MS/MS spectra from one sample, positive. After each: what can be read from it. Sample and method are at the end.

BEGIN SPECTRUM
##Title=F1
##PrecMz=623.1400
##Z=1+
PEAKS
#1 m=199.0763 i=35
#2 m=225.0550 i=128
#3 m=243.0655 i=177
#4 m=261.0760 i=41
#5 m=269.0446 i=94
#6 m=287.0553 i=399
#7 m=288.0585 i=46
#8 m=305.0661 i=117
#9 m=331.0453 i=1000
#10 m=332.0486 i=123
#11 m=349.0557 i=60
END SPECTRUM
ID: Formula candidates: C31H27O14+ (score 0.87, explains 85%). Top candidate: [M+H]+ of C31H26O14. Under C31H27O14+: assigned ions: 349.0557 C16H13O9+, 331.0453 C16H11O8+, 305.0661 C15H13O7+, 287.0553 C15H11O6+, 269.0446 C15H9O5+, 261.0760 C14H13O5+, 243.0655 C14H11O4+, 225.0550 C14H9O3+. Elutes at 0.5 min.

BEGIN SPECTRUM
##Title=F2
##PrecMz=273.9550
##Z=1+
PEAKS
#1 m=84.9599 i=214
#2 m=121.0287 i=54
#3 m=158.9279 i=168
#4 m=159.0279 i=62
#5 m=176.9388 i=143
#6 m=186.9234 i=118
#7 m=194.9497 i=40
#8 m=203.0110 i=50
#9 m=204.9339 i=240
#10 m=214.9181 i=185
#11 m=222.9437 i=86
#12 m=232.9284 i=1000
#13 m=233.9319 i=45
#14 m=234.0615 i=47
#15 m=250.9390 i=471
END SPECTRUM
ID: Likely inorganic or metal-containing ion. Estimated probability 0.80. Elutes at 0.6 min.

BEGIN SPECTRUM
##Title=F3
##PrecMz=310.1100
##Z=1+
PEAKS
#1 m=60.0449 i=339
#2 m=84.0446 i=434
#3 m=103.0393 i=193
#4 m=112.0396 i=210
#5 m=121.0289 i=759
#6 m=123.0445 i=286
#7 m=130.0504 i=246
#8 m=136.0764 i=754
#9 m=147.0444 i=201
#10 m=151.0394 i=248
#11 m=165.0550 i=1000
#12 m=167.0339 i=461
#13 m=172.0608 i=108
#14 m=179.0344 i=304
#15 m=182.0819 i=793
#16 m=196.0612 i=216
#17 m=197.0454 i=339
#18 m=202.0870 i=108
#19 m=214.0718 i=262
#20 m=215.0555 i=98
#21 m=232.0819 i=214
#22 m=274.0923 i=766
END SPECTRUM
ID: By mass alone: 172.0608 C7H10NO4+, 136.0764 C8H10NO+, 130.0504 C5H8NO3+, 123.0445 C7H7O2+, 112.0396 C5H6NO2+, 103.0393 C4H7O3+, 84.0446 C4H6NO+, 60.0449 C2H6NO+. Elutes at 0.6 min.

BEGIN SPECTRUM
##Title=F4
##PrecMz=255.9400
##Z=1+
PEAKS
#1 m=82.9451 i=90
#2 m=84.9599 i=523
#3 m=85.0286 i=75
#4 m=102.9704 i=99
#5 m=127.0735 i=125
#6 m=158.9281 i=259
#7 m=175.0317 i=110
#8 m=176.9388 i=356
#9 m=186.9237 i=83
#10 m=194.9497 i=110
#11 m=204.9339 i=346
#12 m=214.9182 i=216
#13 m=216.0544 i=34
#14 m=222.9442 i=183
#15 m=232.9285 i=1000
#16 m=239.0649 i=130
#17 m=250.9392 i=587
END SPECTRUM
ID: Likely inorganic or metal-containing ion. Estimated probability 0.80. Elutes at 0.7 min.

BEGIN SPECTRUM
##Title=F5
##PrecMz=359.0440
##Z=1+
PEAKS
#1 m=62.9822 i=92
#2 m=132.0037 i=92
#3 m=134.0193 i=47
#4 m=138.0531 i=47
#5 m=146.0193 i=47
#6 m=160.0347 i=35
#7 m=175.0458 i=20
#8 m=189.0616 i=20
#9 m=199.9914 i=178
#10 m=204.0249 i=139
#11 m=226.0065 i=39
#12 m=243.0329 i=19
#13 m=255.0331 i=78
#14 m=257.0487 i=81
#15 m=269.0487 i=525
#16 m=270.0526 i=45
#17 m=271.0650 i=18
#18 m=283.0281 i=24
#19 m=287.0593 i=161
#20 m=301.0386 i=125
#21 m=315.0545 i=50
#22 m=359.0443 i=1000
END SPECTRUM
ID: Formula candidates: C15H11N4O5S+ (score 0.14, explains 91%). Elutes at 0.3 min.

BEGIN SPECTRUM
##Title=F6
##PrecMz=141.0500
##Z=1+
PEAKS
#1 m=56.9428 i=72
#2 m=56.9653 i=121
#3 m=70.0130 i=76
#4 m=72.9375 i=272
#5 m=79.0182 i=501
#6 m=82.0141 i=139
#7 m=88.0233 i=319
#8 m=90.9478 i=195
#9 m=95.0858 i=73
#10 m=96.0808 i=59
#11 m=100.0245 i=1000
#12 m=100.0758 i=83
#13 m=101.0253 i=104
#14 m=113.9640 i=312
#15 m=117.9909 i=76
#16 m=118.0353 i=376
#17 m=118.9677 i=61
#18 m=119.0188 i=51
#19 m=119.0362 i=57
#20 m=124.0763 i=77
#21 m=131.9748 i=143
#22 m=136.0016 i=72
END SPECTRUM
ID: No annotation. Elutes at 0.6 min.

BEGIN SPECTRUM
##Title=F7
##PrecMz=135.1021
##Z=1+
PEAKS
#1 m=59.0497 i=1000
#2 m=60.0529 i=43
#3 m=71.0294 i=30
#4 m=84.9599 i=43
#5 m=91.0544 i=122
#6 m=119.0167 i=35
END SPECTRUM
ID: Ion C6H15O3+, likely [M+H]+ of C6H14O3; structure open. Likely class: Organooxygen compounds. A better scan would help confirm this. Estimated probability 0.76. Elutes at 0.6 min.
Peak assignments: 59.0497 C3H7O+

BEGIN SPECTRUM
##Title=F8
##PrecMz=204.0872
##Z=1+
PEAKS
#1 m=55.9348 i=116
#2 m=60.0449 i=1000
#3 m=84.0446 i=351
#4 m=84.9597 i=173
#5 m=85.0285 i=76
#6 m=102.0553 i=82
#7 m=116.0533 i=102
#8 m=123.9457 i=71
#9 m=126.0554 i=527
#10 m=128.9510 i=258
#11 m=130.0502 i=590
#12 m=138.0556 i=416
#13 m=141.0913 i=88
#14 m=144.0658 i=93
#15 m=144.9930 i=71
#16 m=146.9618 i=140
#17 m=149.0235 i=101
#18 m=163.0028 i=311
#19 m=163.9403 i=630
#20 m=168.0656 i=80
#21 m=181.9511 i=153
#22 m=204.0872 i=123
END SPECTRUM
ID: [M+H-H2O]+ of C8H15NO6; a weak lead is N-acetylglucosamine, CC(=O)NC1C(O)OC(CO)C(O)C1O or something close to it. Estimated probability 0.50. Elutes at 0.2 min.
Ranked candidates: N-acetylglucosamine, CC(=O)NC1C(O)OC(CO)C(O)C1O as [M+H-H2O]+ 0.14; N-Acetyl-glucopyranosylamine, CC(=O)NC1OC(CO)C(O)C(O)C1O as [M+H-H2O]+ 0.08; CC1=NC2C(O1)OC(CO)C(O)C2O as [M+H]+ 0.06; N-Acetyl-D-Mannosamine, CC(=O)NC(C=O)C(O)C(O)C(O)CO as [M+H-H2O]+ 0.04; none of these 0.68
Peak assignments: 60.0449 C2H6NO+; 84.0446 C4H6NO+; 85.0285 C4H5O2+; 102.0553 C4H8NO2+; 126.0554 C6H8NO2+; 130.0502 C5H8NO3+; 138.0556 C7H8NO2+; 144.0658 C6H10NO3+; 168.0656 C8H10NO3+; 204.0872 precursor

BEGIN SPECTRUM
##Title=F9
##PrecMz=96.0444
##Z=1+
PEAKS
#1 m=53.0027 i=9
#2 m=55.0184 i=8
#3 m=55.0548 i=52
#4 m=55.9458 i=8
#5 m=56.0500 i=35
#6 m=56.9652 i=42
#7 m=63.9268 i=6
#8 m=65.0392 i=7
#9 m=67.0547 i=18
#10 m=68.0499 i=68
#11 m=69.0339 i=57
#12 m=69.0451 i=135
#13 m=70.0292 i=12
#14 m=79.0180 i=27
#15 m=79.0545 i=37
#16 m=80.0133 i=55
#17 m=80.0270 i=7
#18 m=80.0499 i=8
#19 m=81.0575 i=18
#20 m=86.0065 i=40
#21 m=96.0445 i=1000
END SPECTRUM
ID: Ion C5H6NO+, likely [M+H]+ of C5H5NO; structure open. Elutes at 0.2 min.

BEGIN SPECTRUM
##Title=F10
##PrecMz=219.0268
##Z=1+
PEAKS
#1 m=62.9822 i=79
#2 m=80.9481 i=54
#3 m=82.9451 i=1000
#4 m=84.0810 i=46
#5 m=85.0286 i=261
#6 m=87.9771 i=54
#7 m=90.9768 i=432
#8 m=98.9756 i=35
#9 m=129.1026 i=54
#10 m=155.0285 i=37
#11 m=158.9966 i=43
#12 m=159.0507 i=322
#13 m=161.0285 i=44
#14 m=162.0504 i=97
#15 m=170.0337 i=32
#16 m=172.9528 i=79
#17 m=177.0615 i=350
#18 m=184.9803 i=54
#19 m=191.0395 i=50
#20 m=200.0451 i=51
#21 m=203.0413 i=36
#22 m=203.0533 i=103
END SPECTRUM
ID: By mass alone: 85.0286 C4H5O2+. Elutes at 0.3 min.

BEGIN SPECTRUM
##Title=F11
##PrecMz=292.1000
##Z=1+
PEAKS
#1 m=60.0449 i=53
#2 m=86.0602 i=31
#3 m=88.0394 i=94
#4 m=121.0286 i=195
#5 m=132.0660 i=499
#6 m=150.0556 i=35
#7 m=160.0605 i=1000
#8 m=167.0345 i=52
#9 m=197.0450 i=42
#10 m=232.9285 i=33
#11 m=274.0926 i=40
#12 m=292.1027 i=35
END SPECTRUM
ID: By mass alone: 132.0660 C5H10NO3+, 88.0394 C3H6NO2+, 60.0449 C2H6NO+. Elutes at 0.2 min.

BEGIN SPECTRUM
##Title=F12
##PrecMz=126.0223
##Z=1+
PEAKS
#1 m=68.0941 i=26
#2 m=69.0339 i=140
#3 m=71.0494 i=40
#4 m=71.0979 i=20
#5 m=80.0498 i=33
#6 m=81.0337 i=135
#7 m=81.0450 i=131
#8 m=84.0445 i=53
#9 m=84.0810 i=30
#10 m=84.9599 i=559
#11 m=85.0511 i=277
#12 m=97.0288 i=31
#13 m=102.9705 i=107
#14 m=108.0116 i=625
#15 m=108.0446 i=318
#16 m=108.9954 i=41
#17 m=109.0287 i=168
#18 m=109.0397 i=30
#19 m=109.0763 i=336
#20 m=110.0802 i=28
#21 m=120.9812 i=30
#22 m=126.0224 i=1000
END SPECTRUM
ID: Tentatively Taurine, NCCS(=O)(=O)O (C2H7NO3S, [M+H]+). Elutes at 0.2 min.

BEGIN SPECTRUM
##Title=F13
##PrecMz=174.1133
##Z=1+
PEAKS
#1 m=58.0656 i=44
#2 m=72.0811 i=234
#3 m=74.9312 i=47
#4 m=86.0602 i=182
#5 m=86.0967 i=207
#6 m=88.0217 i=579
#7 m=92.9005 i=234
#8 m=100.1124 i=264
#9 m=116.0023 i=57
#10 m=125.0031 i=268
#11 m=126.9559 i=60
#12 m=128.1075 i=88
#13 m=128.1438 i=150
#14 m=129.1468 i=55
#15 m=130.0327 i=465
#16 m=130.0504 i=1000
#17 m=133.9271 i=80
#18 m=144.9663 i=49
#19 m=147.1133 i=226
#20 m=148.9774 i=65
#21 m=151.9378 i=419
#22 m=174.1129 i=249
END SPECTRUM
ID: Ion C8H16NO3+, likely [M+H]+ of C8H15NO3; structure open. Elutes at 0.2 min.

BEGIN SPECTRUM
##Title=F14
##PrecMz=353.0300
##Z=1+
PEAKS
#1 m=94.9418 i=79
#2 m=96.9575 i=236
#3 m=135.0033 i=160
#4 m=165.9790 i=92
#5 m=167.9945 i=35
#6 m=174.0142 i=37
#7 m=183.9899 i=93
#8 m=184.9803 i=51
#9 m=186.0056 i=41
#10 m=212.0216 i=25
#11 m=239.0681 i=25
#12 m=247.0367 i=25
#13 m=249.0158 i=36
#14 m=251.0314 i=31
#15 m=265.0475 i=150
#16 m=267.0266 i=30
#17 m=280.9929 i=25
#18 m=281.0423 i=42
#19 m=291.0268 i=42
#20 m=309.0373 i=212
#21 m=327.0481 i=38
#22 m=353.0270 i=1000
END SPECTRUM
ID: Likely metal adduct ion. Estimated probability 0.56. Elutes at 0.4 min.

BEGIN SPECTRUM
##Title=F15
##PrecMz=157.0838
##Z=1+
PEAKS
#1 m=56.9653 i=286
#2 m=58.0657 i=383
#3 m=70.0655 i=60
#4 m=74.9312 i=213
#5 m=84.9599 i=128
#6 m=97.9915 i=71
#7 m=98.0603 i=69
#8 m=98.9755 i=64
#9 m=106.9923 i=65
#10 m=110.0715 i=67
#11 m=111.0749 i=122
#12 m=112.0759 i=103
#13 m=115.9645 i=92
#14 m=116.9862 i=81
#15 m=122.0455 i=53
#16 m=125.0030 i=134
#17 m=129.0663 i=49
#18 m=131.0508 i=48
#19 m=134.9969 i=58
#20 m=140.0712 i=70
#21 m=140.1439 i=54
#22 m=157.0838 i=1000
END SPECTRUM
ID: By mass alone: 129.0663 C5H9N2O2+, 112.0759 C6H10NO+, 110.0715 C5H8N3+, 98.0603 C5H8NO+. Elutes at 0.6 min.

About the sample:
Sample origin: Mus musculus
Instrument: Q Exactive
Sample: material: blood plasma; time: 10 weeks
Study: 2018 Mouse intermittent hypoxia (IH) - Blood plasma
